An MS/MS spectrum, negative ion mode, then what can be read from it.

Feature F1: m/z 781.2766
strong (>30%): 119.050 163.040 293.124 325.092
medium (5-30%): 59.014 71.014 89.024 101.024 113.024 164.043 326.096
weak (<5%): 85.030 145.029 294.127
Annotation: By mass alone: 119.050 C8H7O-, 113.024 C5H5O3-, 101.024 C4H5O3-, 89.024 C3H5O3-, 71.014 C3H3O2-, 59.014 C2H3O2-. CE 27.5.

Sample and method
Species named by the depositors: Bletilla striata
Acquired on: Q Exactive
Project: Reference metabolome of Bletilla striata, several tissues, redundant spectra removed
